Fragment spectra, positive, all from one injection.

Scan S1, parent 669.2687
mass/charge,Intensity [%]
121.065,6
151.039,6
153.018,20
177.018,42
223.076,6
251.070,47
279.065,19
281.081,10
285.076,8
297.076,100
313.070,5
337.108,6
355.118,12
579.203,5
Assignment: Candidate ion formulas, none certain: C39H41O10+, score 0.61; C27H45N2O17+, score 0.35. The first would be C39H40O10 as [M+H]+. Assuming C39H41O10+: fragment formulas: 579.203 C35H31O8+, 355.118 C20H19O6+, 337.108 C20H17O5+, 313.070 C17H13O6+, 297.076 C17H13O5+, 285.076 C16H13O5+, 281.081 C17H13O4+, 279.065 C17H11O4+, 251.070 C16H11O3+, 223.076 C15H11O2+, 177.018 C9H5O4+, 153.018 C7H5O4+, 151.039 C8H7O3+, 121.065 C8H9O+. Retention time: 7.4 min.

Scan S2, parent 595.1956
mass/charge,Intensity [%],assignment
131.049,42,C9H7O+
137.023,33,C7H5O3+
153.018,35,C7H5O4+
235.060,29,C12H11O5+
281.081,27,C17H13O4+
297.112,28,C18H17O4+
339.123,50,C20H19O5+
401.065,22,C23H13O7+
419.075,26,C23H15O8+
433.092,38,C24H17O8+
473.123,60,C27H21O8+
505.128,100,C31H21O7+
523.137,36,C31H23O8+
595.196,26,precursor
Assignment: Tentative composition C35H31O9+. Estimated probability 0.76. Retention time: 7.4 min.

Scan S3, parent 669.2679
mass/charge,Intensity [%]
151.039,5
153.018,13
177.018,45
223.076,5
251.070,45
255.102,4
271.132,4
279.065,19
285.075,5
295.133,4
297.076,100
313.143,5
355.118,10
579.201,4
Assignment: Candidate ion formulas, none certain: C39H41O10+, score 0.58. The first would be C39H40O10 as [M+H]+. Assuming C39H41O10+: fragments: 579.201 C35H31O8+, 355.118 C20H19O6+, 313.143 C19H21O4+, 297.076 C17H13O5+, 295.133 C19H19O3+, 285.075 C16H13O5+, 279.065 C17H11O4+, 271.132 C17H19O3+, 255.102 C16H15O3+, 251.070 C16H11O3+, 223.076 C15H11O2+, 177.018 C9H5O4+, 153.018 C7H5O4+, 151.039 C8H7O3+. Retention time: 7.4 min.

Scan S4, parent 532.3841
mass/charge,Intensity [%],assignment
60.045,52,C2H6NO+
85.029,12,C4H5O2+
97.029,3,
116.107,47,C6H14NO+
127.039,5,C6H7O3+
145.050,6,C6H9O4+
222.097,13,C8H16NO6+
278.159,8,C12H24NO6+
280.263,30,C18H34NO+
298.274,50,C18H36NO2+
352.320,5,C22H42NO2+
370.331,100,C22H44NO3+
460.326,11,C24H46NO7+
532.384,57,precursor
Assignment: Tentative composition C28H54NO8+. Estimated probability 0.81. Retention time: 7.5 min.

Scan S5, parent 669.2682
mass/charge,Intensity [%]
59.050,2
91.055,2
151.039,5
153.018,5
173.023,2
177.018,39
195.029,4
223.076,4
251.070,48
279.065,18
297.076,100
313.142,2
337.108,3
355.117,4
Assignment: Candidate ion formulas, none certain: C39H41O10+, score 0.59; C27H45N2O17+, score 0.25. The first would be C39H40O10 as [M+H]+. Assuming C39H41O10+: fragment formulas: 297.076 C17H13O5+, 279.065 C17H11O4+, 251.070 C16H11O3+, 223.076 C15H11O2+, 177.018 C9H5O4+, 153.018 C7H5O4+, 151.039 C8H7O3+. Retention time: 7.4 min.

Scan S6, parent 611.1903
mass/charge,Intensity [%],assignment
137.023,52,C7H5O3+
153.018,62,C7H5O4+
235.060,17,C12H11O5+
303.050,33,C15H11O7+
337.107,14,C20H17O5+
339.123,15,C20H19O5+
355.117,17,C20H19O6+
401.065,21,C23H13O7+
417.059,14,C23H13O8+
419.075,22,C23H15O8+
435.070,20,C23H15O9+
521.123,100,C31H21O8+
539.127,20,
593.179,14,C35H29O9+
Assignment: Tentative composition C35H31O10+. Estimated probability 0.63. Retention time: 7.4 min.

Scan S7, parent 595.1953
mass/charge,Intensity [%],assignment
131.049,72,C9H7O+
137.023,33,C7H5O3+
153.018,31,C7H5O4+
177.018,24,C9H5O4+
201.055,19,C12H9O3+
241.086,18,C15H13O3+
251.070,22,C16H11O3+
297.076,41,C17H13O5+
339.123,18,C20H19O5+
473.123,93,C27H21O8+
491.134,46,C27H23O9+
505.128,100,C31H21O7+
577.184,61,C35H29O8+
595.193,18,precursor
Assignment: Tentative composition C35H31O9+. Estimated probability 0.76. Retention time: 7.5 min.

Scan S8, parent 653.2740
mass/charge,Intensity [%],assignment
131.049,27,C9H7O+
137.023,22,C7H5O3+
177.018,24,C9H5O4+
281.081,100,C17H13O4+
285.076,45,C16H13O5+
297.076,38,C17H13O5+
309.112,26,C19H17O4+
309.148,35,C20H21O3+
313.107,26,C18H17O5+
337.107,22,C20H17O5+
339.123,27,C20H19O5+
355.117,45,C20H19O6+
513.191,24,C31H29O7+
563.205,31,C35H31O7+
Assignment: Tentative composition C39H41O9+. Estimated probability 0.77. Retention time: 7.5 min.

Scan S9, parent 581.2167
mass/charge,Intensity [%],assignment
107.049,32,C7H7O+
131.049,19,C9H7O+
219.065,12,C12H11O4+
253.086,12,C16H13O3+
323.128,11,C20H19O4+
353.102,9,C20H17O6+
385.107,12,C24H17O5+
415.114,9,
415.155,20,C26H23O5+
457.164,69,C28H25O6+
491.149,100,C31H23O6+
509.159,10,C31H25O7+
563.206,25,C35H31O7+
581.217,10,precursor
Assignment: Likely formula C35H32O8 ([M+H]+, ion C35H33O8+). Estimated probability 0.80. Retention time: 7.5 min.

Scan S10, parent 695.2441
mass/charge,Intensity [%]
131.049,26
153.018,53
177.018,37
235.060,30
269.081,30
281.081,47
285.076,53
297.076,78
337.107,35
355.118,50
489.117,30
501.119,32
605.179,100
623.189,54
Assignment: No confident match or formula. Retention time: 7.5 min.

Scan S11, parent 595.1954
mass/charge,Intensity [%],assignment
131.049,100,C9H7O+
137.023,7,C7H5O3+
153.018,29,C7H5O4+
265.086,9,C17H13O3+
321.112,11,C20H17O4+
339.123,10,C20H19O5+
399.159,10,C26H23O4+
425.174,19,C28H25O4+
473.122,14,C27H21O8+
491.133,13,C27H23O9+
505.128,62,C31H21O7+
537.155,10,C32H25O8+
577.185,26,C35H29O8+
595.195,11,precursor
Assignment: Tentative composition C35H31O9+. Estimated probability 0.76. Retention time: 7.5 min.

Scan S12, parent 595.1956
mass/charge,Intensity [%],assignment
131.049,83,C9H7O+
137.023,69,C7H5O3+
153.018,60,C7H5O4+
241.086,19,C15H13O3+
257.081,42,C15H13O4+
281.081,21,C17H13O4+
321.112,27,C20H17O4+
339.123,24,C20H19O5+
433.092,44,C24H17O8+
473.123,80,C27H21O8+
505.128,100,C31H21O7+
523.138,24,C31H23O8+
577.183,25,C35H29O8+
595.196,35,precursor
Assignment: Tentative composition C35H31O9+. Estimated probability 0.76. Retention time: 7.4 min.

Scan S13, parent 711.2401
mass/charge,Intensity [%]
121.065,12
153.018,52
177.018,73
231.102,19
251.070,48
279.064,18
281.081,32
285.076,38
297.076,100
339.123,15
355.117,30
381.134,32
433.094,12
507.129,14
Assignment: Candidate ion formulas, none certain: C40H39O12+, score 0.33; C35H39N2O14+, score 0.21. Retention time: 7.5 min.

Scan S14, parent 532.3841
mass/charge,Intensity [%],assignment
60.045,53,C2H6NO+
85.029,11,C4H5O2+
116.107,44,C6H14NO+
127.039,6,C6H7O3+
145.050,4,C6H9O4+
222.097,12,C8H16NO6+
262.253,5,C18H32N+
278.160,8,C12H24NO6+
280.263,33,C18H34NO+
298.274,50,C18H36NO2+
352.320,5,C22H42NO2+
370.331,100,C22H44NO3+
460.327,12,C24H46NO7+
532.384,54,precursor
Assignment: Tentative composition C28H54NO8+. Estimated probability 0.81. Retention time: 7.4 min.

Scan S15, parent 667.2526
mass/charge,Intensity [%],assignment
121.065,19,C8H9O+
153.018,100,C7H5O4+
285.076,52,C16H13O5+
297.076,29,C17H13O5+
297.112,66,C18H17O4+
299.091,15,C17H15O5+
323.091,29,C19H15O5+
339.123,17,C20H19O5+
351.161,15,C22H23O4+
359.164,15,C24H23O3+
577.185,17,C35H29O8+
595.196,38,C35H31O9+
631.233,21,C39H35O8+
649.244,21,C39H37O9+
Assignment: Tentative composition C39H39O10+. Estimated probability 0.63. Retention time: 7.4 min.

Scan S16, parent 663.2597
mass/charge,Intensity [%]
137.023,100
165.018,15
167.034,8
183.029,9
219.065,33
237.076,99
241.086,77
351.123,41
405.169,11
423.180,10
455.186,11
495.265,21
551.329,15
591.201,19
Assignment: Candidate ion formulas, none certain: C38H40NaO9+, score 0.39. Retention time: 7.4 min.

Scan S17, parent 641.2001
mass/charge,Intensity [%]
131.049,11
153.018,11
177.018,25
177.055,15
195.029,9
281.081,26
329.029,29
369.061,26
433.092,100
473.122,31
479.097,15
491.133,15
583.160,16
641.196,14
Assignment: Candidate ion formulas, none certain: C36H33O11+, score 0.16. Retention time: 7.4 min.

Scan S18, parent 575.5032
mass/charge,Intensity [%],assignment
57.071,24,C4H9+
67.055,22,C5H7+
69.071,16,C5H9+
71.086,23,C5H11+
81.070,36,C6H9+
83.086,26,C6H11+
85.102,15,C6H13+
95.086,42,C7H11+
97.102,17,C7H13+
109.102,23,C8H13+
123.117,15,C9H15+
137.023,28,C7H5O3+
263.237,9,C18H31O+
575.503,100,precursor
Assignment: Likely formula C37H68O5 ([M+H-H2O]+, ion C37H67O4+). Estimated probability 0.88. Retention time: 7.4 min.

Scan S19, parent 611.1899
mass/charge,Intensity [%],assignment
137.023,47,C7H5O3+
153.018,43,C7H5O4+
235.060,20,C12H11O5+
269.081,16,C16H13O4+
295.060,15,C17H11O5+
297.076,17,C17H13O5+
303.050,58,C15H11O7+
339.123,18,C20H19O5+
355.117,20,C20H19O6+
419.075,20,C23H15O8+
435.072,20,C23H15O9+
521.122,100,C31H21O8+
539.130,31,
593.180,17,C35H29O9+
Assignment: Tentative composition C35H31O10+. Estimated probability 0.63. Retention time: 7.4 min.

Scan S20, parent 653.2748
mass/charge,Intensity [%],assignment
131.049,32,C9H7O+
137.023,23,C7H5O3+
153.018,34,C7H5O4+
177.018,26,C9H5O4+
267.102,19,C17H15O3+
281.081,100,C17H13O4+
285.075,33,C16H13O5+
297.076,27,C17H13O5+
309.112,17,C19H17O4+
309.148,38,C20H21O3+
355.118,27,C20H19O6+
513.189,34,C31H29O7+
531.202,34,C31H31O8+
563.207,28,C35H31O7+
Assignment: Tentative composition C39H41O9+. Estimated probability 0.77. Retention time: 7.4 min.

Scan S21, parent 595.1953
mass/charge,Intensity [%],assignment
131.049,33,C9H7O+
137.023,27,C7H5O3+
153.018,100,C7H5O4+
241.086,21,C15H13O3+
305.117,11,C20H17O3+
385.070,24,C23H13O6+
403.081,23,C23H15O7+
457.124,11,
473.122,21,C27H21O8+
505.128,97,C31H21O7+
513.950,12,
523.136,15,C31H23O8+
531.180,11,C34H27O6+
577.185,41,C35H29O8+
Assignment: Tentative composition C35H31O9+. Estimated probability 0.76. Retention time: 7.5 min.

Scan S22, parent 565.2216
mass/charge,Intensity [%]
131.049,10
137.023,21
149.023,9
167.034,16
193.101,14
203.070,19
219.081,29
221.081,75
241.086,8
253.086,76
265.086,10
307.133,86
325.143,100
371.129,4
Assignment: Candidate ion formulas, none certain: C35H33O7+, score 0.56. The first would be C35H32O7 as [M+H]+. Assuming C35H33O7+: fragment formulas: 371.129 C24H19O4+, 325.143 C20H21O4+, 307.133 C20H19O3+, 265.086 C17H13O3+, 253.086 C16H13O3+, 241.086 C15H13O3+, 221.081 C12H13O4+, 219.081 C16H11O+, 203.070 C12H11O3+, 193.101 C15H13+, 167.034 C8H7O4+, 149.023 C8H5O3+, 137.023 C7H5O3+, 131.049 C9H7O+. Retention time: 7.5 min.

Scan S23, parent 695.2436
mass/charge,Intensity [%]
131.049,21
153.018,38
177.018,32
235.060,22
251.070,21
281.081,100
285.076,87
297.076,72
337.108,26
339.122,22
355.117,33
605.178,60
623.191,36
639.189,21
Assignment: Candidate ion formulas, none certain: C35H39N2O13+, score 0.19; C33H40N2NaO13+, score 0.10; C38H40NaO11+, score 0.08. Retention time: 7.5 min.

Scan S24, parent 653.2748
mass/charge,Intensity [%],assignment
131.049,30,C9H7O+
137.023,39,C7H5O3+
153.018,20,C7H5O4+
177.018,25,C9H5O4+
251.070,17,C16H11O3+
255.102,16,C16H15O3+
269.081,17,C16H13O4+
281.081,100,C17H13O4+
285.076,18,C16H13O5+
297.076,37,C17H13O5+
297.112,18,C18H17O4+
339.123,22,C20H19O5+
513.190,23,C31H29O7+
563.205,25,C35H31O7+
Assignment: Tentative composition C39H41O9+. Estimated probability 0.77. Retention time: 7.4 min.

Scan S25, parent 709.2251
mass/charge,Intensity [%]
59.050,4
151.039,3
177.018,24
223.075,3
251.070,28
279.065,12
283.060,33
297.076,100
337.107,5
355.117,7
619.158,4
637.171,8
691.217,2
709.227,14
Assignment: Candidate ion formulas, none certain: C40H37O12+, score 0.17. Retention time: 7.4 min.

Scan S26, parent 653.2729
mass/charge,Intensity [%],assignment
131.049,27,C9H7O+
177.018,24,C9H5O4+
267.101,16,C17H15O3+
281.081,100,C17H13O4+
285.076,34,C16H13O5+
297.076,25,C17H13O5+
309.112,23,C19H17O4+
309.149,24,C20H21O3+
313.107,17,C18H17O5+
337.107,18,C20H17O5+
339.122,16,C20H19O5+
355.117,38,C20H19O6+
513.190,29,C31H29O7+
563.206,23,C35H31O7+
Assignment: Tentative composition C39H41O9+. Estimated probability 0.77. Retention time: 7.5 min.

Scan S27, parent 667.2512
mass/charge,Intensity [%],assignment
153.018,35,C7H5O4+
177.018,38,C9H5O4+
251.070,44,C16H11O3+
269.081,17,C16H13O4+
279.065,20,C17H11O4+
281.081,16,C17H13O4+
285.076,41,C16H13O5+
297.076,100,C17H13O5+
311.128,26,C19H19O4+
577.187,27,C35H29O8+
595.198,16,C35H31O9+
631.233,37,C39H35O8+
649.248,55,
667.257,67,precursor
Assignment: Tentative composition C39H39O10+. Estimated probability 0.63. Retention time: 7.4 min.

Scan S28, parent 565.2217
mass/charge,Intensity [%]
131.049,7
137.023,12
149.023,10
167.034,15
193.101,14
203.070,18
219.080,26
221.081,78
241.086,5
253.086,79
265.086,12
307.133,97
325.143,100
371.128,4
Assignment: Candidate ion formulas, none certain: C35H33O7+, score 0.18. Retention time: 7.4 min.

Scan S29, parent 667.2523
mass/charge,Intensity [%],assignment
153.018,58,C7H5O4+
177.018,28,C9H5O4+
251.071,27,C16H11O3+
285.076,100,C16H13O5+
297.076,75,C17H13O5+
297.112,89,C18H17O4+
323.128,23,C20H19O4+
339.122,21,C20H19O5+
351.159,21,C22H23O4+
577.184,30,C35H29O8+
595.198,41,C35H31O9+
631.233,44,C39H35O8+
649.245,69,C39H37O9+
667.257,64,precursor
Assignment: Tentative composition C39H39O10+. Estimated probability 0.63. Retention time: 7.4 min.

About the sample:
Organism: Glycyrrhiza lepidota
MS platform: Orbitrap Fusion
Study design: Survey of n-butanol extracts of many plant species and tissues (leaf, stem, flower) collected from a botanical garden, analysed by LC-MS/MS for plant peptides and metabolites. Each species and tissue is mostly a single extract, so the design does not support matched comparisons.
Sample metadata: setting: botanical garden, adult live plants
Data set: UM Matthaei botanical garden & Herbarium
